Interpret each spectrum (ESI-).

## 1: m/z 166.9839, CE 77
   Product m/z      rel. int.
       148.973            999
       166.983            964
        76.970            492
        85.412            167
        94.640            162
Likely inorganic or metal-containing ion. Confidence 0.80. RT 967 s.

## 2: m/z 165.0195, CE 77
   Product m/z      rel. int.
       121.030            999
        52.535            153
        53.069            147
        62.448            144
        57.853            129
Likely formula C8H6O4 ([M-H]-, ion C8H5O4-). This scan alone may not settle the call. Confidence 0.85. RT 966 s.
Peak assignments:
  121.030 C7H5O2- (loss of CO2)

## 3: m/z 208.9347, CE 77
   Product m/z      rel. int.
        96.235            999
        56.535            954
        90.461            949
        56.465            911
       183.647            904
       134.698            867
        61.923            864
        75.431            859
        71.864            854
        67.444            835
Tentative composition C5H3Cl2N2OS-. This scan alone may not settle the call. Some main peaks are unassigned, so the spectrum may be mixed. RT 968 s.

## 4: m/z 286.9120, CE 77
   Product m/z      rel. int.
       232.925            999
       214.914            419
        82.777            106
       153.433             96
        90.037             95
Likely inorganic or metal-containing ion. This scan alone may not settle the call. Confidence 0.78. RT 965 s.

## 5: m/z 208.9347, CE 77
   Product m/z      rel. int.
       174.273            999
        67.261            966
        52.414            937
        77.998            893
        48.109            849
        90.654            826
Tentative composition C5H3Cl2N2OS-. This scan alone may not settle the call. Some main peaks are unassigned, so the spectrum may be mixed. RT 965 s.

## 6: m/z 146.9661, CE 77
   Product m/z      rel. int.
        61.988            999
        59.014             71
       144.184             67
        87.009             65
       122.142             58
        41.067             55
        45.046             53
Likely inorganic or metal-containing ion. This scan alone may not settle the call. Confidence 0.78. RT 964 s.

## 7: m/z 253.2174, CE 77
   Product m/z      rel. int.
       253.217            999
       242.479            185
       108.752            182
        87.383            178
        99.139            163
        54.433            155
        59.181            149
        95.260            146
Composition C16H29O2-; not identified further. This scan alone may not settle the call. Some main peaks are unassigned, so the spectrum may be mixed. The spectrum may be mixed. RT 965 s.

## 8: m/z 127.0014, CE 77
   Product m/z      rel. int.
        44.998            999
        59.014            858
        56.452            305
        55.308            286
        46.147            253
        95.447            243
Reads as salt cluster ion (C3H4O4Na-). Confidence 0.97. RT 964 s.

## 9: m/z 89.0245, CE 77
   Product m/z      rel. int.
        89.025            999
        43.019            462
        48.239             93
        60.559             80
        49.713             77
Composition C3H5O3-; not identified further. This scan alone may not settle the call. Confidence 0.98. RT 967 s.
Peak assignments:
  43.019 C2H3O- (loss of CH2O2)
  89.025 C3H5O3- precursor

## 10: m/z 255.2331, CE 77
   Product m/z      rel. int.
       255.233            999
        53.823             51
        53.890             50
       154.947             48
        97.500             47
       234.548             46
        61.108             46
Composition C16H31O2-; not identified further. This scan alone may not settle the call. RT 966 s.

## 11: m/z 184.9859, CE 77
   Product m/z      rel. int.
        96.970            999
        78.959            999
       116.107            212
Tentatively 3-phosphoglyceric acid, O=C(O)C(O)COP(=O)(O)O or a related isomer (C3H7O7P, [M-H]-). Confidence 0.52. RT 964 s.
Chance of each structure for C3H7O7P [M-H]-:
  3-phosphoglyceric acid, O=C(O)C(O)COP(=O)(O)O 0.41
  2-phosphoglyceric acid, O=C(O)C(CO)OP(=O)(O)O 0.23
  (3-hydroperoxy-2-oxopropyl) dihydrogen phosphate, O=C(COO)COP(=O)(O)O 0.05
  other 0.31
Peak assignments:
  78.959 O3P-
  96.970 H2O4P- (loss of C3H4O3)

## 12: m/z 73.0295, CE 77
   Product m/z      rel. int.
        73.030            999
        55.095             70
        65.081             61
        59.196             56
Tentative composition C3H5O2-. This scan alone may not settle the call. RT 967 s.

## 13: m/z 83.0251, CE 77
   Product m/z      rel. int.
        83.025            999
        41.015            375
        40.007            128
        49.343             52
Likely formula C3H4N2O ([M-H]-, ion C3H3N2O-). Confidence 0.98. RT 965 s.
Chance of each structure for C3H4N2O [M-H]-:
  N-cyanoacetamide, CC(=O)NC#N 0.17
  5-methyl-1,2,4-oxadiazole, Cc1ncno1 0.04
  other 0.79

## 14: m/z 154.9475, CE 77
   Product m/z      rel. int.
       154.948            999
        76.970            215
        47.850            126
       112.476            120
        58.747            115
Tentative composition C2H3O4S2-. This scan alone may not settle the call. The spectrum may be mixed. RT 967 s.

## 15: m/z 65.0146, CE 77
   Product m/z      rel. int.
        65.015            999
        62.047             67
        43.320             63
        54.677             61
Tentative composition C3HN2-. This scan alone may not settle the call. RT 966 s.

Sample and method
Organism or sample type: Escherichia coli
Mass spectrometer: Thermo Orbitrap Exploris 240
Preparation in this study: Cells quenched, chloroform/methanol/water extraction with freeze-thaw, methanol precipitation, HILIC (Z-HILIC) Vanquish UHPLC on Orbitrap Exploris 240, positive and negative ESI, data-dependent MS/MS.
Strain: clinical isolate
Material: bacterial cell pellet
Time: 2 h
Treatment: untreated growth control
Run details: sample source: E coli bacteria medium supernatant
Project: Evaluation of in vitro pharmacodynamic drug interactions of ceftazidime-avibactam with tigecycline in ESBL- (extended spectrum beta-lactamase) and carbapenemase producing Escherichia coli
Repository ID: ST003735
